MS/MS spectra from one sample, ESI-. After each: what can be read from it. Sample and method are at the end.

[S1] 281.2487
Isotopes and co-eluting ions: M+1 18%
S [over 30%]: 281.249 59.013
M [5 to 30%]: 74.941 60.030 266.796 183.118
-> Tentative composition C18H33O2-. It comes off at 9.4 min. Collision energy 35.

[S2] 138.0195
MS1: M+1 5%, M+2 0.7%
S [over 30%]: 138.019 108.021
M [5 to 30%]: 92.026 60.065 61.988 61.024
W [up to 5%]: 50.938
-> Likely formula C6H5NO3 ([M-H]-, ion C6H4NO3-). It comes off at 9.5 min. Collision energy 35.

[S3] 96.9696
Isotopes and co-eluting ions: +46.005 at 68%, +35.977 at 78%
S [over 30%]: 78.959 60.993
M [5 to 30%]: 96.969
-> Likely formula CH3ClO3 ([M-H]-, ion CH2ClO3-). A better scan would help confirm this. It comes off at 9.5 min. Collision energy 35.
Annotated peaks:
96.969: CH2ClO3- (precursor)
78.959: CClO2- (loss of H2O)
60.993: CHO3- (loss of HCl)
Possible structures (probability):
chloromethanetriol, OC(O)(O)Cl as [M-H]-, p=0.28
Carbonic acid, O=C(O)O as [M+Cl]-, p=0.05
other, p=0.67

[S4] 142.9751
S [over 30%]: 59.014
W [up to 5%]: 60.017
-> Tentative composition C2H4ClO5-. This ion alone may not settle the call. The spectrum may be mixed. It comes off at 9.5 min. Collision energy 35.

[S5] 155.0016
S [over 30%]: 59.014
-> Tentative composition C3H7O5S-. The call may need more than this one scan. It comes off at 9.5 min. Collision energy 35.
Annotated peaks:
59.014: C2H3O2- (loss of CH4O3S)
Possible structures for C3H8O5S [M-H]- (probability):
LLQ, O=S(=O)(O)CC(O)CO, p=0.45
2,2-dihydroxypropane-1-sulfonic acid, CC(O)(O)CS(=O)(=O)O, p=0.03
other, p=0.52

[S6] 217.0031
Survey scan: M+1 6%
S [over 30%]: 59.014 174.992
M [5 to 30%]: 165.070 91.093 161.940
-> Losses from the precursor: C2H2O to 174.992. No confident formula. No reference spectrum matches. It comes off at 9.5 min. Collision energy 35.

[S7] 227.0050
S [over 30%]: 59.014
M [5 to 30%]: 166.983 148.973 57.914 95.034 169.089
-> Tentative formulas, best first: C6H11O5S2- (score 0.26, explains 72%). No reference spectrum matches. The spectrum may be mixed. It comes off at 9.5 min. Collision energy 35.

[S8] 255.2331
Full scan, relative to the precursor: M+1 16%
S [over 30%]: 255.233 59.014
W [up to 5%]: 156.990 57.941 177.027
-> Likely formula C16H32O2 ([M-H]-, ion C16H31O2-). It comes off at 9.5 min. Collision energy 35.
Annotated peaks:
255.233: C16H31O2- (precursor)
59.014: C2H3O2-
Possible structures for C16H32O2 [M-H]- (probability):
tetradecan-2-yl acetate, CCCCCCCCCCCCC(C)OC(C)=O, p=0.06
Tetradecyl acetate, CCCCCCCCCCCCCCOC(C)=O, p=0.05
tetradecan-7-yl acetate, CCCCCCCC(CCCCCC)OC(C)=O, p=0.04
tetradecan-6-yl acetate, CCCCCCCCC(CCCCC)OC(C)=O, p=0.04
other, p=0.81

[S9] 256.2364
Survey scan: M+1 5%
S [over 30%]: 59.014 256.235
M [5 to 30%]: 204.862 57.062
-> The ion is C16H31O2-. The selected precursor is its M+1 isotope peak. It comes off at 9.5 min. Collision energy 35.

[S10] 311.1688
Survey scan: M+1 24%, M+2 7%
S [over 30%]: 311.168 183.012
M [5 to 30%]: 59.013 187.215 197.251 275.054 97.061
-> Likely formula C17H28O3S ([M-H]-, ion C17H27O3S-). A better scan would help confirm this. It comes off at 9.5 min. Collision energy 35.
Annotated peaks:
311.168: C17H27O3S- (precursor)
183.012: C8H7O3S-
59.013: C2H3O2-

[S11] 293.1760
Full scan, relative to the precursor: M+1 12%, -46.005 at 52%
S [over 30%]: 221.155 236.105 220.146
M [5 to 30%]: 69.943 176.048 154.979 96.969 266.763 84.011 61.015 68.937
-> The ion is C17H25O4-. A better scan would help confirm this. It comes off at 9.5 min. Collision energy 35.
Annotated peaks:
236.105: C13H16O4-•
221.155: C14H21O2- (loss of C3H4O2)
220.146: C14H20O2-•

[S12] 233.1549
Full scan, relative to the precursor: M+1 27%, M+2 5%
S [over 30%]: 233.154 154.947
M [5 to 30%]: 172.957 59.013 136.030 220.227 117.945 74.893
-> Tentative composition C15H21O2-. A better scan would help confirm this. Some main peaks are unassigned, so the spectrum may be mixed. It comes off at 9.5 min. Collision energy 35.

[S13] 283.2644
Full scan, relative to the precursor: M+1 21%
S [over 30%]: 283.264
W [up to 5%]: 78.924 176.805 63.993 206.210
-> The ion is C18H35O2-. A better scan would help confirm this. It comes off at 9.5 min. Collision energy 35.

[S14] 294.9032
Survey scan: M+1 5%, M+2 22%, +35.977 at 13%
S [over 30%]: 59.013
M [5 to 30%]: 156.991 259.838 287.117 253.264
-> Likely salt cluster ion: C4H6O8ClK2-. A better scan would help confirm this. It comes off at 9.5 min. Collision energy 35.

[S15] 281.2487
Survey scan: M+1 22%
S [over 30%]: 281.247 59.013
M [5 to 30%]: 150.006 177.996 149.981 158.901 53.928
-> Tentative composition C18H33O2-. A better scan would help confirm this. It comes off at 9.5 min. Collision energy 35.

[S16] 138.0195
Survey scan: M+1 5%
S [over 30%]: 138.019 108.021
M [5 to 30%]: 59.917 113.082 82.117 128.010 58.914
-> Likely formula C6H5NO3 ([M-H]-, ion C6H4NO3-). It comes off at 9.5 min. Collision energy 35.

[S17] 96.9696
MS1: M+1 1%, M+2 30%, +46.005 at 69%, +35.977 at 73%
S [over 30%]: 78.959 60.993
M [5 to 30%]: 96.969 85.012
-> Likely formula CH3ClO3 ([M-H]-, ion CH2ClO3-). A better scan would help confirm this. It comes off at 9.5 min. Collision energy 35.
Annotated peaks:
96.969: CH2ClO3- (precursor)
78.959: CClO2- (loss of H2O)
60.993: CHO3- (loss of HCl)
Possible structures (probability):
chloromethanetriol, OC(O)(O)Cl as [M-H]-, p=0.28
Carbonic acid, O=C(O)O as [M+Cl]-, p=0.05
other, p=0.67

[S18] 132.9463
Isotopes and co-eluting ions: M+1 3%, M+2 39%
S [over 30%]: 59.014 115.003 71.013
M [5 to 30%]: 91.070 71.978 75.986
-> No confident formula. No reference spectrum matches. It comes off at 9.5 min. Collision energy 35.

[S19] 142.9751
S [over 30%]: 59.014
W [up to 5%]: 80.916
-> Tentative composition C2H4ClO5-. This ion alone may not settle the call. The spectrum may be mixed. It comes off at 9.5 min. Collision energy 35.

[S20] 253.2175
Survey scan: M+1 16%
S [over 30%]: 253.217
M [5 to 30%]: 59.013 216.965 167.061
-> Tentative composition C16H29O2-. It comes off at 9.6 min. Collision energy 35.

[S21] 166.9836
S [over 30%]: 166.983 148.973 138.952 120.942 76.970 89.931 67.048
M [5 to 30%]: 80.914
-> Likely inorganic or metal-containing ion. It comes off at 9.6 min. Collision energy 35.

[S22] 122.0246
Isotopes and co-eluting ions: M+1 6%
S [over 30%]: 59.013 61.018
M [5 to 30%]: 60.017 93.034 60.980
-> The ion is C6H4NO2-. A better scan would help confirm this. It comes off at 9.6 min. Collision energy 35.

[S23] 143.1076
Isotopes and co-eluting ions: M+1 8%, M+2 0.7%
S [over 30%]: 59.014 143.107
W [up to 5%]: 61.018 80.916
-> Likely formula C8H16O2 ([M-H]-, ion C8H15O2-). It comes off at 9.6 min. Collision energy 35.
Annotated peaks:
143.107: C8H15O2- (precursor)
59.014: C2H3O2- (loss of C6H12)
Possible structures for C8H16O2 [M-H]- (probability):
octanoate, CCCCCCCC(=O)O, p=0.27
Hexyl acetate, CCCCCCOC(C)=O, p=0.06
other, p=0.67

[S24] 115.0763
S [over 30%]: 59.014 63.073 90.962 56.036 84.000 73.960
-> Tentative composition C6H11O2-. Some main peaks are unassigned, so the spectrum may be mixed. The spectrum may be mixed. It comes off at 9.6 min. Collision energy 35.

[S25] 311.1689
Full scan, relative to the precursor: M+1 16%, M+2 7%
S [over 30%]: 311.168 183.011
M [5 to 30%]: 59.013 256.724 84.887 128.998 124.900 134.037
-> Likely formula C17H28O3S ([M-H]-, ion C17H27O3S-). A better scan would help confirm this. It comes off at 9.6 min. Collision energy 35.
Annotated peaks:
311.168: C17H27O3S- (precursor)
183.011: C8H7O3S-
134.037: C8H6O2-•
59.013: C2H3O2-

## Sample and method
Source: Vibrio cholerae
MS platform: Thermo Fusion Orbitrap
Material: bacterial cells
Strain: N16961 background
Method: hilic neg
Sample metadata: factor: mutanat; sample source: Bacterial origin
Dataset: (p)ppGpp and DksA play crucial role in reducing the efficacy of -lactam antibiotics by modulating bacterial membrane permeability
